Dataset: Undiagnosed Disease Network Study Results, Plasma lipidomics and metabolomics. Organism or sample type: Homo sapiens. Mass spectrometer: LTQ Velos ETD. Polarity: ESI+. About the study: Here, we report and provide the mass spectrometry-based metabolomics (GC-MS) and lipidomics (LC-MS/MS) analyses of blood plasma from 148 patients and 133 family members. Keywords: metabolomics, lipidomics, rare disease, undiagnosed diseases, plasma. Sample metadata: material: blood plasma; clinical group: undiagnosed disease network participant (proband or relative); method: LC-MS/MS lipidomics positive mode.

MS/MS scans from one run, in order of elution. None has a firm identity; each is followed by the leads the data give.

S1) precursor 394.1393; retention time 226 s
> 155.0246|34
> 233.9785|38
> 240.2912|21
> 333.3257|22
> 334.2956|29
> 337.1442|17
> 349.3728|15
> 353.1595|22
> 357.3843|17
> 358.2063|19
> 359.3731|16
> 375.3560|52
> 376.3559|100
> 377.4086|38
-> Best ion formula, uncertain: C19H22ClN5NaO+. This ion alone may not settle the call.

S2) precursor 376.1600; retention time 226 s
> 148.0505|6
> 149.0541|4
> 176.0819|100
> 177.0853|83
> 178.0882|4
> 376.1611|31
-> Likely formula C17H21N5O5 ([M+H]+, ion C17H22N5O5+).
Fragment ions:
148.0505 = C7H6N3O+
176.0819 = C9H10N3O+
376.1611 = C17H22N5O5+ precursor

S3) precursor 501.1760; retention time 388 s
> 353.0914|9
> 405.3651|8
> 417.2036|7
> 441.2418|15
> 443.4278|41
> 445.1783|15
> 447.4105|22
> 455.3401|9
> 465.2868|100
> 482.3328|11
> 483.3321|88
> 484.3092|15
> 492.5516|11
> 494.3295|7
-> Best ion formula, uncertain: C21H36NaO8P2+. This ion alone may not settle the call.

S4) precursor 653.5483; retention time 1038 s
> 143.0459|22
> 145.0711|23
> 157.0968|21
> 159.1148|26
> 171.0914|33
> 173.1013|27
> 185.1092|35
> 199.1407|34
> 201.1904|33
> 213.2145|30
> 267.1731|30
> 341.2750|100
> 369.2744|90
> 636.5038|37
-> Composition C43H73O4+; not identified further. This scan alone may not settle the call. Some main peaks are unassigned, so the spectrum may be mixed.

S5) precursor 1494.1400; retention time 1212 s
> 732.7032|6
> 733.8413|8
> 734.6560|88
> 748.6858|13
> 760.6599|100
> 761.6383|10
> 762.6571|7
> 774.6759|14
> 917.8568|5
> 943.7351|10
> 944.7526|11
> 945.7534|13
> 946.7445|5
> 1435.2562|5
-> Best ion formula, uncertain: C80H164N2NaO16P2+. This ion alone may not settle the call. Some main peaks are unassigned, so the spectrum may be mixed.

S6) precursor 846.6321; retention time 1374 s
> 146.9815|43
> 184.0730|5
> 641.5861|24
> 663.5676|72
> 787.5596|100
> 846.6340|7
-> Tentatively the lipid PC O-40:4 (C48H90NO7P, [M+Na]+). This ion alone may not settle the call.
Fragment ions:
146.9815 = C2H5NaO4P+
641.5861 = C43H77O3+
787.5596 = C45H81NaO7P+ (C3H9N lost)
846.6340 = C48H90NNaO7P+ precursor

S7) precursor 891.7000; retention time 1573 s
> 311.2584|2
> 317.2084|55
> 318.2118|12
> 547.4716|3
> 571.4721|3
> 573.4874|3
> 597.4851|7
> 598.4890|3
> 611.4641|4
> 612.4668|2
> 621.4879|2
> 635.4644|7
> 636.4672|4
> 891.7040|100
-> Best ion formula, uncertain: C55H96NaO7+.
Fragment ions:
317.2084 = C18H30NaO3+
547.4716 = C35H63O4+
571.4721 = C37H63O4+
573.4874 = C37H65O4+
635.4644 = C39H64NaO5+
891.7040 = C55H96NaO7+ precursor
